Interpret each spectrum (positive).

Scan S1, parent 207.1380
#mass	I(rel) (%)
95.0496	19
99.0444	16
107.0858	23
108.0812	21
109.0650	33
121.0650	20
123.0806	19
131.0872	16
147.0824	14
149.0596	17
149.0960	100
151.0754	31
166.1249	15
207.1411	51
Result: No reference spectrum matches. Formula: undetermined. Mass differences fit C4H8 to 151.0754. Small ions: 121.0650 C8H9O+, 109.0650 C7H9O+, 107.0858 C8H11+, 99.0444 C5H7O2+, 95.0496 C6H7O+. RT = 88 s

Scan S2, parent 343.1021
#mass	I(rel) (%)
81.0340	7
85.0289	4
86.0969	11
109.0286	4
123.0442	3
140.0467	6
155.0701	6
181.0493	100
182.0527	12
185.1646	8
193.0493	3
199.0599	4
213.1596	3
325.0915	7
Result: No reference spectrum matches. Formula: undetermined. Mass differences fit C6H10O5 to 181.0493. Small ions: 86.0969 C5H12N+, 81.0340 C5H5O+. RT = 142 s

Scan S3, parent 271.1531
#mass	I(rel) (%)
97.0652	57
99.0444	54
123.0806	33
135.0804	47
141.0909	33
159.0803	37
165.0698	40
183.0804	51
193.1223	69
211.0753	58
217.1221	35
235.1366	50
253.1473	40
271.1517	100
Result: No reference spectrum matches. Formula: undetermined. Mass differences fit 3 H2O to 217.1221. Small ions: 99.0444 C5H7O2+, 97.0652 C6H9O+. RT = 145 s

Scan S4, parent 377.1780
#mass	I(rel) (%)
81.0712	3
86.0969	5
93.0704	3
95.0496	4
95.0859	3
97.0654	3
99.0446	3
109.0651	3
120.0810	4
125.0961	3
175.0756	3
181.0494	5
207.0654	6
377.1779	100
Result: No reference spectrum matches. Formula: undetermined. Small ions: 125.0961 C8H13O+, 120.0810 C8H10N+, 109.0651 C7H9O+, 99.0446 C5H7O2+, 97.0654 C6H9O+, 95.0859 C7H11+, 95.0496 C6H7O+, 93.0704 C7H9+, 86.0969 C5H12N+. Commonly read as 120.0810 (phenylalanine immonium), 86.0969 (leucine or isoleucine immonium), though other structures fit. RT = 133 s

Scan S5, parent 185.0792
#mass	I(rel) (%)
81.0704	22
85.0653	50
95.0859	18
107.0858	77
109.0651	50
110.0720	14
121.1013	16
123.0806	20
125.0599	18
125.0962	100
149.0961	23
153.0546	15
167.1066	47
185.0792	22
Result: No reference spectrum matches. Formula: undetermined. Small ions: 125.0962 C8H13O+, 125.0599 C7H9O2+, 109.0651 C7H9O+, 107.0858 C8H11+, 95.0859 C7H11+, 85.0653 C5H9O+. RT = 87 s

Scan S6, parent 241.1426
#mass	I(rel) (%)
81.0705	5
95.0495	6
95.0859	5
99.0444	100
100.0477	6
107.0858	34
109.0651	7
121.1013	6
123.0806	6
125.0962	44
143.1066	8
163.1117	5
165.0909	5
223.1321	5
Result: C13H21O4+; most likely C13H20O4 as [M+H]+. No structure assigned. Estimated probability 0.84. RT = 144 s.
Peaks:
  81.0705 C6H9+
  95.0495 C6H7O+
  95.0859 C7H11+
  99.0444 C5H7O2+
  107.0858 C8H11+
  109.0651 C7H9O+
  121.1013 C9H13+
  125.0962 C8H13O+
  143.1066 C8H15O2+
  163.1117 C11H15O+
  165.0909 C10H13O2+
  223.1321 C13H19O3+
Possible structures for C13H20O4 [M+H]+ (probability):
  6,6-dimethylundecane-2,5,7,10-tetrone, CC(=O)CCC(=O)C(C)(C)C(=O)CCC(C)=O (in silico) (0.13)
  tridecane-2,5,9,12-tetrone, CC(=O)CCC(=O)CCCC(=O)CCC(C)=O (0.08)
  CC12CCC3(OO1)C(C)(C)CCC(=O)C3(C)O2 (0.03)
  not listed (0.76)

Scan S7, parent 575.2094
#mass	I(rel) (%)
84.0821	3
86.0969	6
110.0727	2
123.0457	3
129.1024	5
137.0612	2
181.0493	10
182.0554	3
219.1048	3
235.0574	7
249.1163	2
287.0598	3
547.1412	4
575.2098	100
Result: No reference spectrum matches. Formula: undetermined. Small ions: 129.1024 C6H13N2O+, 86.0969 C5H12N+. Commonly read as 86.0969 (leucine or isoleucine immonium), though other structures fit. RT = 145 s

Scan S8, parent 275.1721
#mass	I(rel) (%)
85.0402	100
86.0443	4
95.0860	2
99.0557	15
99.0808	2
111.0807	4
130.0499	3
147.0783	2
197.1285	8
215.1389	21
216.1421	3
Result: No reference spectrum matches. Formula: undetermined. Small ions: 99.0557 C4H7N2O+, 85.0402 C3H5N2O+. RT = 90 s

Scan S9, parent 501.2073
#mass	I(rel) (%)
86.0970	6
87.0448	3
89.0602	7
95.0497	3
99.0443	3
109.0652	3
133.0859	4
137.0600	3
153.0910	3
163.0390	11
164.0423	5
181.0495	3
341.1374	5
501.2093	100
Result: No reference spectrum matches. Tentative formulas, best first: C22H33N2O11+ (100% of fragment height). Small ions: 133.0859 C6H13O3+, 109.0652 C7H9O+, 99.0443 C5H7O2+, 95.0497 C6H7O+, 89.0602 C4H9O2+, 87.0448 C4H7O2+, 86.0970 C5H12N+. Commonly read as 133.0859 (polyethylene glycol unit), 89.0602 (polyethylene glycol unit), 86.0970 (leucine or isoleucine immonium), though other structures fit. RT = 171 s

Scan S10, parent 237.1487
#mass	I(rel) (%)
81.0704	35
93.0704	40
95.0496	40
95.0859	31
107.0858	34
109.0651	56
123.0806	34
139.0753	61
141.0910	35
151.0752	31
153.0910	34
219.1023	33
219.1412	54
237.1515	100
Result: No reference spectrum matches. Formula: undetermined. Small ions: 141.0910 C8H13O2+, 109.0651 C7H9O+, 107.0858 C8H11+, 95.0859 C7H11+, 95.0496 C6H7O+, 93.0704 C7H9+, 81.0704 C6H9+. RT = 190 s

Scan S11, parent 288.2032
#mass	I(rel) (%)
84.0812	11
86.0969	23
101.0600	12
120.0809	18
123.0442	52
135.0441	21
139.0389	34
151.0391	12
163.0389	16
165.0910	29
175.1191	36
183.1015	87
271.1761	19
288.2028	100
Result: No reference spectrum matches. Formula: undetermined. Mass differences fit NH3 to 271.1761. Small ions: 120.0809 C8H10N+, 86.0969 C5H12N+, 84.0812 C5H10N+. Commonly read as 120.0809 (phenylalanine immonium), 86.0969 (leucine or isoleucine immonium), though other structures fit. RT = 91 s

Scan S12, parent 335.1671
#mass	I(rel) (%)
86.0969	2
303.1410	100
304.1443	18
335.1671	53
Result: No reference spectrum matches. Formula: undetermined. Mass differences fit CH4O to 303.1410. RT = 105 s

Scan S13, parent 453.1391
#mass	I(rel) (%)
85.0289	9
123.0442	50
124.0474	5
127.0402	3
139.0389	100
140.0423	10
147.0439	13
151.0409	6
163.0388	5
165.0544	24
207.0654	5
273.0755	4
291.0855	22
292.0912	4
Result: Tentatively Catechin 7-O-glucopyranoside, OCC1OC(Oc2cc(O)c3c(c2)OC(c2ccc(O)c(O)c2)C(O)C3)C(O)C(O)C1O or a related isomer (C21H24O11, [M+H]+). Class: Flavonoids. Estimated probability 0.50. RT = 91 s.
Peaks:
  85.0289 C4H5O2+
  123.0442 C7H7O2+
  139.0389 C7H7O3+
  147.0439 C9H7O2+
  163.0388 C9H7O3+
  165.0544 C9H9O3+
  207.0654 C11H11O4+
  291.0855 C15H15O6+
Possible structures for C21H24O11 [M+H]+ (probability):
  Catechin 7-O-glucopyranoside, OCC1OC(Oc2cc(O)c3c(c2)OC(c2ccc(O)c(O)c2)C(O)C3)C(O)C(O)C1O (0.50)
  Catechin-5-O-glucoside, OCC1OC(Oc2cc(O)cc3c2CC(O)C(c2ccc(O)c(O)c2)O3)C(O)C(O)C1O (0.17)
  Catechin 4'-O-glucopyranoside, OCC1OC(Oc2ccc(C3Oc4cc(O)cc(O)c4CC3O)cc2O)C(O)C(O)C1O (0.07)
  Catechin 3'-glucoside, OCC1OC(Oc2cc(C3Oc4cc(O)cc(O)c4CC3O)ccc2O)C(O)C(O)C1O (0.05)
  not listed (0.21)

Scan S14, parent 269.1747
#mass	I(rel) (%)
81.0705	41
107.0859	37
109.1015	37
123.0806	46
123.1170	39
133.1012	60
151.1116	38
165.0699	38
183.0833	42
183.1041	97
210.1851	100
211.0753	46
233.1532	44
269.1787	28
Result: The ion is C15H25O4+. Estimated probability 0.97. RT = 191 s.
Peaks:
  81.0705 C6H9+
  107.0859 C8H11+
  109.1015 C8H13+
  123.1170 C9H15+
  133.1012 C10H13+
  151.1116 C10H15O+
  233.1532 C15H21O2+

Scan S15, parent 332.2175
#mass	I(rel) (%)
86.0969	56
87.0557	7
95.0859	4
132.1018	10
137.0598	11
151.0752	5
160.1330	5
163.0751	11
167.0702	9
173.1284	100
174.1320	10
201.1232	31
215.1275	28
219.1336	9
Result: C15H30N3O5+; most likely C15H29N3O5 as [M+H]+. No structure assigned. Estimated probability 0.81. RT = 138 s.
Peaks:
  86.0969 C5H12N+
  87.0557 C3H7N2O+
  95.0859 C7H11+
  132.1018 C6H14NO2+
  137.0598 C8H9O2+
  151.0752 C9H11O2+
  160.1330 C8H18NO2+
  163.0751 C10H11O2+
  167.0702 C9H11O3+
  173.1284 C8H17N2O2+
  201.1232 C9H17N2O3+
  215.1275 C11H19O4+
  219.1336 C9H19N2O4+

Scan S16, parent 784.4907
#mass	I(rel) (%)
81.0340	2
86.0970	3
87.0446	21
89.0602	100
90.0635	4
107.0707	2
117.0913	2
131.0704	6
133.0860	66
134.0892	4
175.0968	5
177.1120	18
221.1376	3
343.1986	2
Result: [M+NH4]+ of C34H70O18, probably HO-PEG17-OH, OCCOCCOCCOCCOCCOCCOCCOCCOCCOCCOCCOCCOCCOCCOCCOCCOCCO. Estimated probability 0.86. RT = 165 s.
Peaks:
  87.0446 C4H7O2+
  89.0602 C4H9O2+
  131.0704 C6H11O3+
  133.0860 C6H13O3+
  175.0968 C8H15O4+
  177.1120 C8H17O4+
Possible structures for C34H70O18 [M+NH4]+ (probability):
  HO-PEG17-OH, OCCOCCOCCOCCOCCOCCOCCOCCOCCOCCOCCOCCOCCOCCOCCOCCOCCO (0.86)
  not listed (0.14)

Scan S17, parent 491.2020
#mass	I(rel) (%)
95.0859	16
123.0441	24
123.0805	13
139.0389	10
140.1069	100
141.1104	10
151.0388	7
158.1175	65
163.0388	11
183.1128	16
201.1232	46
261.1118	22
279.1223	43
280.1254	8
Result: C24H31N2O9+; most likely C24H30N2O9 as [M+H]+. No structure assigned. Estimated probability 0.81. RT = 107 s.
Peaks:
  95.0859 C7H11+
  123.0441 C7H7O2+
  139.0389 C7H7O3+
  140.1069 C8H14NO+
  151.0388 C8H7O3+
  158.1175 C8H16NO2+
  163.0388 C9H7O3+
  183.1128 C9H15N2O2+
  201.1232 C9H17N2O3+
  261.1118 C15H17O4+
  279.1223 C15H19O5+

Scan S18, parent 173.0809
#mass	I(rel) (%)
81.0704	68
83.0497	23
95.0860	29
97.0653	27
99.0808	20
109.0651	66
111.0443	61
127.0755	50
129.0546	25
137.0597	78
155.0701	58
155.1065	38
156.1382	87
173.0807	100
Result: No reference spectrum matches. Formula: undetermined. Mass differences fit H2O to 155.0701, 2 H2O to 137.0597, CH2O2 to 127.0755, CH2O2 + H2O to 109.0651. Small ions: 127.0755 C7H11O2+, 111.0443 C6H7O2+, 109.0651 C7H9O+, 99.0808 C6H11O+, 97.0653 C6H9O+, 95.0860 C7H11+, 83.0497 C5H7O+, 81.0704 C6H9+. RT = 85 s

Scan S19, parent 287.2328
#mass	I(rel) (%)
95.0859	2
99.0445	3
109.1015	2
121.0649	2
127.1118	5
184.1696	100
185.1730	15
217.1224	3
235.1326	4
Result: [M+H]+ of C15H30N2O3, probably carboxymethyl-dimethyl-[3-(octanoylamino)propyl]azanium, CCCCCCCC(=O)NCCC[N+](C)(C)CC(=O)[O-]. Estimated probability 0.74. RT = 179 s.
Peaks:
  127.1118 C8H15O+
  184.1696 C11H22NO+
Possible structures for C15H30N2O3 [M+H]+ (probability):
  carboxymethyl-dimethyl-[3-(octanoylamino)propyl]azanium, CCCCCCCC(=O)NCCC[N+](C)(C)CC(=O)[O-] (0.74)
  not listed (0.26)

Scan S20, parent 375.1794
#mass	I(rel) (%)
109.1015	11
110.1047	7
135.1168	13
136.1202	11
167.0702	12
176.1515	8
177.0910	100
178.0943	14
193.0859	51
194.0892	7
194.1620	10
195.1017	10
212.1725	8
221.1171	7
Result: C21H27O6+; most likely C21H26O6 as [M+H]+. No structure assigned. Estimated probability 0.75. RT = 163 s.
Peaks:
  109.1015 C8H13+
  135.1168 C10H15+
  167.0702 C9H11O3+
  177.0910 C11H13O2+
  193.0859 C11H13O3+
  195.1017 C11H15O3+
  221.1171 C13H17O3+

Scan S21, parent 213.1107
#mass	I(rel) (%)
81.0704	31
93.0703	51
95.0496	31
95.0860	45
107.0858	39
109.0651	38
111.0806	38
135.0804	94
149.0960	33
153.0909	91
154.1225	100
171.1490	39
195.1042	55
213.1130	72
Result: Best ion formula, uncertain: C11H17O4+. A better scan would help confirm this. Estimated probability 0.60. RT = 101 s.
Peaks:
  81.0704 C6H9+
  93.0703 C7H9+
  95.0496 C6H7O+
  95.0860 C7H11+
  107.0858 C8H11+
  109.0651 C7H9O+
  111.0806 C7H11O+
  135.0804 C9H11O+
  149.0960 C10H13O+
  153.0909 C9H13O2+
  213.1130 C11H17O4+ (precursor)
Possible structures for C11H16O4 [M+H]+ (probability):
  4-(3-hydroxypropyl)-2,6-dimethoxyphenol, COc1cc(CCCO)cc(OC)c1O (0.36)
  not listed (0.64)

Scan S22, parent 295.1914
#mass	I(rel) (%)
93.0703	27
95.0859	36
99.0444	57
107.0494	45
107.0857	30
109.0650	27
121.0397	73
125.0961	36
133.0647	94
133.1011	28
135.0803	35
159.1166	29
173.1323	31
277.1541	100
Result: C17H27O4+; most likely C17H26O4 as [M+H]+. No structure assigned. Estimated probability 0.95. RT = 170 s.
Peaks:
  93.0703 C7H9+
  95.0859 C7H11+
  99.0444 C5H7O2+
  107.0494 C7H7O+
  107.0857 C8H11+
  109.0650 C7H9O+
  125.0961 C8H13O+
  133.0647 C9H9O+
  133.1011 C10H13+
  135.0803 C9H11O+
  159.1166 C12H15+
  173.1323 C13H17+

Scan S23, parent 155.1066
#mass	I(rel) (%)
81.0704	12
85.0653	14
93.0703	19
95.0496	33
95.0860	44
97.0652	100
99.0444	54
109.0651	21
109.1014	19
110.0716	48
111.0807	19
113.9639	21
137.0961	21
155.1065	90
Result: C9H15O2+; most likely C9H14O2 as [M+H]+. No structure assigned. Estimated probability 0.83. RT = 91 s.
Peaks:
  81.0704 C6H9+
  85.0653 C5H9O+
  93.0703 C7H9+
  95.0496 C6H7O+
  95.0860 C7H11+
  97.0652 C6H9O+
  99.0444 C5H7O2+
  109.0651 C7H9O+
  109.1014 C8H13+
  111.0807 C7H11O+
  137.0961 C9H13O+
  155.1065 C9H15O2+ (precursor)

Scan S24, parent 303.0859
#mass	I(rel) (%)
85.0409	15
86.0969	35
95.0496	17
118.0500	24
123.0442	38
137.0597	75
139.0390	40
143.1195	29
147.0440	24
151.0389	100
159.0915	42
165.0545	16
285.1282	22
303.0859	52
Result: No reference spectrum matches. Formula: undetermined. Small ions: 139.0390 C7H7O3+, 123.0442 C7H7O2+, 118.0500 C4H8NO3+, 95.0496 C6H7O+, 86.0969 C5H12N+. Commonly read as 86.0969 (leucine or isoleucine immonium), though other structures fit. RT = 128 s

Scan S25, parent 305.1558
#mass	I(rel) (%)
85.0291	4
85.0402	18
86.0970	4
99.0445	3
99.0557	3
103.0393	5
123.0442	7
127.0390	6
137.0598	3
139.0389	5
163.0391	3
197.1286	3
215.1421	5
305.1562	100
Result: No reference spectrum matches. Formula: undetermined. Small ions: 123.0442 C7H7O2+, 103.0393 C4H7O3+, 99.0557 C4H7N2O+, 99.0445 C5H7O2+, 86.0970 C5H12N+, 85.0402 C3H5N2O+, 85.0291 C4H5O2+. Commonly read as 86.0970 (leucine or isoleucine immonium), though other structures fit. RT = 109 s

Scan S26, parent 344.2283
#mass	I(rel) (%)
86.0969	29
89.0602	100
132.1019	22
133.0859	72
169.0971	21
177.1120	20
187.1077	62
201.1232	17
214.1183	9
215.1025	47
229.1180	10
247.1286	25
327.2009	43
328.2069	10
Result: The ion is C14H34NO8+. A better scan would help confirm this. Estimated probability 0.98. RT = 117 s.
Peaks:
  89.0602 C4H9O2+
  133.0859 C6H13O3+
  177.1120 C8H17O4+
  327.2009 C14H31O8+

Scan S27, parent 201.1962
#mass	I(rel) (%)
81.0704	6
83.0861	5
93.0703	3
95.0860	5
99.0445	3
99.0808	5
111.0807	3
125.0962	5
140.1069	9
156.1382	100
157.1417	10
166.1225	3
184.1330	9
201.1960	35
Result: C11H25N2O+; most likely C11H24N2O as [M+H]+. No structure assigned. Estimated probability 0.84. RT = 101 s.
Peaks:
  81.0704 C6H9+
  83.0861 C6H11+
  95.0860 C7H11+
  99.0808 C6H11O+
  156.1382 C9H18NO+
  201.1960 C11H25N2O+ (precursor)
Possible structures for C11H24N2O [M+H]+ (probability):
  N-[3-(dimethylamino)propyl]hexanamide, CCCCCC(=O)NCCCN(C)C (0.15)
  not listed (0.85)

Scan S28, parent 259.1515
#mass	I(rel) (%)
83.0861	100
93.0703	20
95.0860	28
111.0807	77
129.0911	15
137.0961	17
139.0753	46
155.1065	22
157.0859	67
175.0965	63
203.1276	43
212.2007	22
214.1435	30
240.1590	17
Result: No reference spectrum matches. Formula: undetermined. Small ions: 95.0860 C7H11+, 93.0703 C7H9+, 83.0861 C6H11+. RT = 193 s

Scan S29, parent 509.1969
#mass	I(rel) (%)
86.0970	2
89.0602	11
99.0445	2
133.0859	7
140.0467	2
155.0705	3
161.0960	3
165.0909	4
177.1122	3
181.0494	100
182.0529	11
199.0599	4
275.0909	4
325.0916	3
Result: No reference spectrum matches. Tentative formulas, best first: C20H33N2O13+ (96% of fragment height). The first would be C20H32N2O13 as [M+H]+. If C20H33N2O13+: fragments: 199.0599 C9H11O5+, 181.0494 C9H9O4+, 133.0859 C6H13O3+, 89.0602 C4H9O2+. RT = 177 s

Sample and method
Species: Homo sapiens
MS platform: Q Exactive
Material: skin swab
Project: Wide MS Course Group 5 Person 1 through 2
